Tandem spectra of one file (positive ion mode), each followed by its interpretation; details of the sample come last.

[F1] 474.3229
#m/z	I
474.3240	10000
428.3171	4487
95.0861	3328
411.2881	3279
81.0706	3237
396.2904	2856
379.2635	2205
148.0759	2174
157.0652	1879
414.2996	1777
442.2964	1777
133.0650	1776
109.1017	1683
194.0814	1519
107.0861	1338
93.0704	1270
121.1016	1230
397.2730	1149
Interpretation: Tentative composition C28H44NO5+. Retention 8.7 min.
Fragment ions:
  474.3240 C28H44NO5+ precursor
  442.2964 C27H40NO4+ (CH4O lost)
  428.3171 C27H42NO3+ (CH2O2 lost)
  414.2996 C26H40NO3+ (C2H4O2 lost)
  397.2730 C26H37O3+ (C2H7NO2 lost)
  396.2904 C26H38NO2+ (C2H6O3 lost)
  379.2635 C26H35O2+ (C2H9NO3 lost)
  194.0814 C10H12NO3+
  157.0652 C11H9O+
  148.0759 C9H10NO+
  133.0650 C9H9O+
  121.1016 C9H13+
  109.1017 C8H13+
  107.0861 C8H11+
  95.0861 C7H11+
  93.0704 C7H9+
  81.0706 C6H9+

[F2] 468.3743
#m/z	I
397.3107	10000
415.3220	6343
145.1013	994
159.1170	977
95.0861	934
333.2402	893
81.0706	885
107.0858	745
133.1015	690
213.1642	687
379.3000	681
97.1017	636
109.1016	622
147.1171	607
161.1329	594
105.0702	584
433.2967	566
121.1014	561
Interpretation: By mass alone: 161.1329 C12H17+, 159.1170 C12H15+, 147.1171 C11H15+, 145.1013 C11H13+, 133.1015 C10H13+, 121.1014 C9H13+, 109.1016 C8H13+, 107.0858 C8H11+, 105.0702 C8H9+, 97.1017 C7H13+, 95.0861 C7H11+, 81.0706 C6H9+. Retention 8.8 min.

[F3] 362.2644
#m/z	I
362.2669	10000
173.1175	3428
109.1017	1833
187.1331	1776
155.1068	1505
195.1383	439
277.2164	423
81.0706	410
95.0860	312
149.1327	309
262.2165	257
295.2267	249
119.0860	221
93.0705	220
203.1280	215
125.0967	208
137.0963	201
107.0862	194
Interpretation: By mass alone: 149.1327 C11H17+, 137.0963 C9H13O+, 125.0967 C8H13O+, 119.0860 C9H11+, 109.1017 C8H13+, 107.0862 C8H11+, 95.0860 C7H11+, 93.0705 C7H9+, 81.0706 C6H9+. Formula candidates: C17H36N3O5+, score 0.24. Retention 8.2 min.

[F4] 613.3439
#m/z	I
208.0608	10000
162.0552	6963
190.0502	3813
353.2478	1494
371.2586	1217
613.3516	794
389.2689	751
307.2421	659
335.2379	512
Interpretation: Formula candidates: C29H49N4O10+, score 0.38. Retention 7.8 min.

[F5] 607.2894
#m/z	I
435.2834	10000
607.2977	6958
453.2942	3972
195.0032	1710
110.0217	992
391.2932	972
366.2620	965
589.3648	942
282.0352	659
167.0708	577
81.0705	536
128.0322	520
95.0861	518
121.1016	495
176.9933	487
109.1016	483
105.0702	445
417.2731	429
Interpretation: By mass alone: 95.0861 C7H11+, 81.0705 C6H9+. Retention 8.8 min.

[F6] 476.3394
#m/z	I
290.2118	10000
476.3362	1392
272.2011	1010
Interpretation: Formula candidates: C28H46NO5+, score 0.45. Retention 8.4 min.

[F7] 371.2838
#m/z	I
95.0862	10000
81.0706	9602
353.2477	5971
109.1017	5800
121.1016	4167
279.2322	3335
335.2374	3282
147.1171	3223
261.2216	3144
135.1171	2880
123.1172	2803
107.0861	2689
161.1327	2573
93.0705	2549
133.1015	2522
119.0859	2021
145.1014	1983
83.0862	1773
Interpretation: By mass alone: 161.1327 C12H17+, 147.1171 C11H15+, 145.1014 C11H13+, 135.1171 C10H15+, 133.1015 C10H13+, 123.1172 C9H15+, 121.1016 C9H13+, 119.0859 C9H11+, 109.1017 C8H13+, 107.0861 C8H11+, 95.0862 C7H11+, 93.0705 C7H9+, 83.0862 C6H11+, 81.0706 C6H9+. Retention 8.4 min.

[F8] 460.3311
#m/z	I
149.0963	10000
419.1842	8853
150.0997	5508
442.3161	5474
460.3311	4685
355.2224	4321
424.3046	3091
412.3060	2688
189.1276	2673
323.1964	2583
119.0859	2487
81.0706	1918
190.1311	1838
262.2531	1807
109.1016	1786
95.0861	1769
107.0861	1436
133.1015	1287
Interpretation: By mass alone: 149.0963 C10H13O+, 133.1015 C10H13+, 119.0859 C9H11+, 109.1016 C8H13+, 107.0861 C8H11+, 95.0861 C7H11+, 81.0706 C6H9+. Retention 8.3 min.

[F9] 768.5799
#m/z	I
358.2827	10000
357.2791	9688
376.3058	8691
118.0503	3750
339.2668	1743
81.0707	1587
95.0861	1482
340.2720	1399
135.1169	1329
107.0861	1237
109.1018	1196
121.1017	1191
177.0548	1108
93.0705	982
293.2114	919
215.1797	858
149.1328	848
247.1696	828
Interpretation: By mass alone: 149.1328 C11H17+, 135.1169 C10H15+, 121.1017 C9H13+, 118.0503 C4H8NO3+, 109.1018 C8H13+, 107.0861 C8H11+, 95.0861 C7H11+, 93.0705 C7H9+, 81.0707 C6H9+. Retention 8.7 min.

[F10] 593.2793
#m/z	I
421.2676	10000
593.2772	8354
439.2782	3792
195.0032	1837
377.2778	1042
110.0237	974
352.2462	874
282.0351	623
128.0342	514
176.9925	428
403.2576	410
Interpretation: By mass alone: 128.0342 C5H6NO3+, 110.0237 C5H4NO2+. Retention 8.3 min.

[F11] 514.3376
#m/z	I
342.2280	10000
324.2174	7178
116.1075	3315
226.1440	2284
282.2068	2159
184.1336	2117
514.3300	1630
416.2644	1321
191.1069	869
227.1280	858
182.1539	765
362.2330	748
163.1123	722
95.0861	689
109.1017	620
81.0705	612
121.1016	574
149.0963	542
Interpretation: Formula candidates: C27H48NO8+, score 0.79. If C27H48NO8+: fragment formulas: 416.2644 C21H38NO7+, 342.2280 C18H32NO5+, 324.2174 C18H30NO4+, 282.2068 C16H28NO3+, 227.1280 C12H19O4+, 226.1440 C12H20NO3+, 191.1069 C12H15O2+, 184.1336 C10H18NO2+, 182.1539 C11H20NO+, 163.1123 C11H15O+, 149.0963 C10H13O+, 121.1016 C9H13+, 116.1075 C6H14NO+, 109.1017 C8H13+, 95.0861 C7H11+, 81.0705 C6H9+. Retention 8.2 min.

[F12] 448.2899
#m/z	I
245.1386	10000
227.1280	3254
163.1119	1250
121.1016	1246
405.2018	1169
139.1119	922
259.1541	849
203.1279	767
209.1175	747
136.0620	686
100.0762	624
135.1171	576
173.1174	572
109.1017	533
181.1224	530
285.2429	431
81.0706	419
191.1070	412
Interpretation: Formula candidates: C22H42NO8+, score 0.64. If C22H42NO8+: assigned ions: 285.2429 C17H33O3+, 259.1541 C13H23O5+, 245.1386 C12H21O5+, 227.1280 C12H19O4+, 209.1175 C12H17O3+, 203.1279 C10H19O4+, 191.1070 C12H15O2+, 181.1224 C11H17O2+, 173.1174 C9H17O3+, 163.1119 C11H15O+, 139.1119 C9H15O+, 135.1171 C10H15+, 121.1016 C9H13+, 109.1017 C8H13+, 81.0706 C6H9+. Retention 8.4 min.

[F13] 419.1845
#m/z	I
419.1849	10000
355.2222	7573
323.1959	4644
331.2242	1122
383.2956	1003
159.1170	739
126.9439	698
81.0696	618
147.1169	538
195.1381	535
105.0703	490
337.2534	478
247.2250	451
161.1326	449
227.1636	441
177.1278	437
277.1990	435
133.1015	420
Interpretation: By mass alone: 161.1326 C12H17+, 159.1170 C12H15+, 147.1169 C11H15+, 133.1015 C10H13+, 105.0703 C8H9+, 81.0696 C6H9+. Formula candidates: C18H31N2O7S+, score 0.17. Retention 8.3 min.

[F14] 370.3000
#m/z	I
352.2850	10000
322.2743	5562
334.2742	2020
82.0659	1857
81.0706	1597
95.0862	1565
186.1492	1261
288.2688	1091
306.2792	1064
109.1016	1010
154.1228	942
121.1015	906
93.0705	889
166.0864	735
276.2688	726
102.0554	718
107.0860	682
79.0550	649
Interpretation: By mass alone: 121.1015 C9H13+, 109.1016 C8H13+, 107.0860 C8H11+, 102.0554 C4H8NO2+, 95.0862 C7H11+, 93.0705 C7H9+, 82.0659 C5H8N+, 81.0706 C6H9+, 79.0550 C6H7+. Retention 8.6 min.

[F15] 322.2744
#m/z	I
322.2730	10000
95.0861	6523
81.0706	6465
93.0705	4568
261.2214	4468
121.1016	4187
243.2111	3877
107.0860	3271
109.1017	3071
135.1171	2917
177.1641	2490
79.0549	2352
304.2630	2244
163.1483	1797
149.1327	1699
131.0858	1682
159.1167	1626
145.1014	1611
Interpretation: Tentatively the lipid NAE 18:3 (C20H35NO2, [M+H]+). Retention 8.2 min.
Fragment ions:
  322.2730 C20H36NO2+ precursor
  304.2630 C20H34NO+ (H2O lost)
  261.2214 C18H29O+ (C2H7NO lost)
  243.2111 C18H27+ (C2H9NO2 lost)
  177.1641 C13H21+
  163.1483 C12H19+
  159.1167 C12H15+
  149.1327 C11H17+
  145.1014 C11H13+
  135.1171 C10H15+
  131.0858 C10H11+
  121.1016 C9H13+
  109.1017 C8H13+
  107.0860 C8H11+
  95.0861 C7H11+
  93.0705 C7H9+
  81.0706 C6H9+
  79.0549 C6H7+

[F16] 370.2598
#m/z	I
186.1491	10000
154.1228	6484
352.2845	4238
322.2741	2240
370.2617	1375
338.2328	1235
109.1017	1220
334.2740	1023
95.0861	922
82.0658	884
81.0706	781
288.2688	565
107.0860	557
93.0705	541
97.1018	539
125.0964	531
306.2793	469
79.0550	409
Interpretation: Likely formula C20H35NO5 ([M+H]+, ion C20H36NO5+). Retention 8.5 min.
Fragment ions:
  370.2617 C20H36NO5+ precursor
  338.2328 C19H32NO4+ (CH4O lost)
  186.1491 C10H20NO2+
  154.1228 C9H16NO+
  125.0964 C8H13O+
  109.1017 C8H13+
  107.0860 C8H11+
  97.1018 C7H13+
  95.0861 C7H11+
  93.0705 C7H9+
  82.0658 C5H8N+
  81.0706 C6H9+
  79.0550 C6H7+

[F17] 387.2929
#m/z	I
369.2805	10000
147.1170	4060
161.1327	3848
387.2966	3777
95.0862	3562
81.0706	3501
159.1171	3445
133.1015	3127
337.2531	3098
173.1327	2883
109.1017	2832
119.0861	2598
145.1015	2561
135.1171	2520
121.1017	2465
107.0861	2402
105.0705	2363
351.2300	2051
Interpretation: By mass alone: 173.1327 C13H17+, 161.1327 C12H17+, 159.1171 C12H15+, 147.1170 C11H15+, 145.1015 C11H13+, 135.1171 C10H15+, 133.1015 C10H13+, 121.1017 C9H13+, 119.0861 C9H11+, 109.1017 C8H13+, 107.0861 C8H11+, 105.0705 C8H9+, 95.0862 C7H11+, 81.0706 C6H9+. Retention 8.0 min.

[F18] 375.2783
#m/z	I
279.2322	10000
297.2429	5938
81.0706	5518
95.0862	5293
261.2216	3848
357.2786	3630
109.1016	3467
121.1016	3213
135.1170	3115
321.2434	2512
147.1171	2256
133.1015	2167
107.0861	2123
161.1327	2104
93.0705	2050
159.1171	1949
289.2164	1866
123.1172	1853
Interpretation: By mass alone: 161.1327 C12H17+, 159.1171 C12H15+, 147.1171 C11H15+, 135.1170 C10H15+, 133.1015 C10H13+, 123.1172 C9H15+, 121.1016 C9H13+, 109.1016 C8H13+, 107.0861 C8H11+, 95.0862 C7H11+, 93.0705 C7H9+, 81.0706 C6H9+. Retention 7.8 min.

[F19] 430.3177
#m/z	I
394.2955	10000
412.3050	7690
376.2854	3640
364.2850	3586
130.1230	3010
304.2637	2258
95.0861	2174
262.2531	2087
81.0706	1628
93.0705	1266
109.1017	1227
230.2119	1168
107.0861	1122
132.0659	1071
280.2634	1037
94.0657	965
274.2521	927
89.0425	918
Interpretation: Tentative composition C23H44NO6+. Retention 8.0 min.
Fragment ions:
  412.3050 C23H42NO5+ (H2O lost)
  394.2955 C23H40NO4+ (2 H2O lost)
  376.2854 C23H38NO3+ (3 H2O lost)
  364.2850 C22H38NO3+ (CH6O3 lost)
  304.2637 C20H34NO+
  280.2634 C18H34NO+
  262.2531 C18H32N+
  230.2119 C13H28NO2+
  132.0659 C5H10NO3+
  130.1230 C7H16NO+
  109.1017 C8H13+
  107.0861 C8H11+
  95.0861 C7H11+
  94.0657 C6H8N+
  93.0705 C7H9+
  81.0706 C6H9+

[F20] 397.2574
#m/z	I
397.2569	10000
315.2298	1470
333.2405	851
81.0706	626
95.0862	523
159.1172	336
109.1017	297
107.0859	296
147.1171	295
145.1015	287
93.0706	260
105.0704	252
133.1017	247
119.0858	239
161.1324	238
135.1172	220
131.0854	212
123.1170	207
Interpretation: By mass alone: 161.1324 C12H17+, 159.1172 C12H15+, 147.1171 C11H15+, 145.1015 C11H13+, 135.1172 C10H15+, 133.1017 C10H13+, 131.0854 C10H11+, 123.1170 C9H15+, 119.0858 C9H11+, 109.1017 C8H13+, 107.0859 C8H11+, 105.0704 C8H9+, 95.0862 C7H11+, 93.0706 C7H9+, 81.0706 C6H9+. Retention 8.4 min.

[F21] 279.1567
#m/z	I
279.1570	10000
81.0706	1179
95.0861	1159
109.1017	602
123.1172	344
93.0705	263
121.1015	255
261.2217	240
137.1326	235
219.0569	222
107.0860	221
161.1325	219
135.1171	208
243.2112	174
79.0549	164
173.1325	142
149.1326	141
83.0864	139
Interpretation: Likely formula C14H24O4 ([M+Na]+, ion C14H24NaO4+). Retention 8.1 min.
Fragment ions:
  279.1570 C14H24NaO4+ precursor
  173.1325 C13H17+
  161.1325 C12H17+
  149.1326 C11H17+
  137.1326 C10H17+
  135.1171 C10H15+
  123.1172 C9H15+
  121.1015 C9H13+
  109.1017 C8H13+
  107.0860 C8H11+
  95.0861 C7H11+
  93.0705 C7H9+
  83.0864 C6H11+
  81.0706 C6H9+
  79.0549 C6H7+

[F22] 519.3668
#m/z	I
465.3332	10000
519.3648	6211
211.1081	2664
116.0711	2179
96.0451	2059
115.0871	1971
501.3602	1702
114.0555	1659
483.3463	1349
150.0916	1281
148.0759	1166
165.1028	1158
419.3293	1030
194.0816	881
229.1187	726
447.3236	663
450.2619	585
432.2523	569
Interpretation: Likely formula C26H50N2O8 ([M+H]+, ion C26H51N2O8+). Retention 8.0 min.
Fragment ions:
  519.3648 C26H51N2O8+ precursor
  483.3463 C26H47N2O6+ (2 H2O lost)
  465.3332 C26H45N2O5+ (3 H2O lost)
  447.3236 C26H43N2O4+ (H8O4 lost)
  419.3293 C25H43N2O3+
  229.1187 C10H17N2O4+
  211.1081 C10H15N2O3+
  194.0816 C10H12NO3+
  165.1028 C9H13N2O+
  150.0916 C9H12NO+
  148.0759 C9H10NO+
  116.0711 C5H10NO2+
  115.0871 C5H11N2O+
  114.0555 C5H8NO2+
  96.0451 C5H6NO+

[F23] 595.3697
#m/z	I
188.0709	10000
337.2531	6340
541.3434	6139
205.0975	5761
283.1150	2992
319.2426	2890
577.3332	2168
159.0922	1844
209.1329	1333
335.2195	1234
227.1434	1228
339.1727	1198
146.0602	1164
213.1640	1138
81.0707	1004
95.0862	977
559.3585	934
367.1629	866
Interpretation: By mass alone: 159.0922 C10H11N2+, 95.0862 C7H11+, 81.0707 C6H9+. Possible markers: 159.0922 (tryptophan immonium). Retention 7.8 min.

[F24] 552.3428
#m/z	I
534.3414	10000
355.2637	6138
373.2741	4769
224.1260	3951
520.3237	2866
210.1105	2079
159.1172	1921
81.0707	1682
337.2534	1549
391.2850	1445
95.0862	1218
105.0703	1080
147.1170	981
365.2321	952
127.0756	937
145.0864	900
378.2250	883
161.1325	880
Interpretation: By mass alone: 161.1325 C12H17+, 159.1172 C12H15+, 147.1170 C11H15+, 145.0864 C7H13O3+, 127.0756 C7H11O2+, 105.0703 C8H9+, 95.0862 C7H11+, 81.0707 C6H9+. Retention 8.3 min.

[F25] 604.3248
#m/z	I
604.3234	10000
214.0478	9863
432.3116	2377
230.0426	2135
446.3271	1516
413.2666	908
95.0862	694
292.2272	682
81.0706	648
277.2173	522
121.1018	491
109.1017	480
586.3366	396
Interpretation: Likely formula C34H47NO7 ([M+Na]+, ion C34H47NNaO7+). Likely class: Steroids and steroid derivatives. Another ion of the same compound would help confirm this. Retention 8.2 min.
Fragment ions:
  604.3234 C34H47NNaO7+ precursor
  413.2666 C24H38NaO4+
  292.2272 C18H30NO2+
  277.2173 C18H29O2+
  230.0426 C10H9NNaO4+
  214.0478 C10H9NNaO3+
  121.1018 C9H13+
  109.1017 C8H13+
  95.0862 C7H11+
  81.0706 C6H9+

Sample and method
Source: Mus musculus
MS platform: Q Exactive
Preparation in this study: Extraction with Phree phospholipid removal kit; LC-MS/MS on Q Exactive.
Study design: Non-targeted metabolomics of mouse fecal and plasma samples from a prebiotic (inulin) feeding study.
Extract: Phree phospholipid removal kit
Treatment: inulin prebiotic
Material: feces
Title: Plasma and Fecal Samples
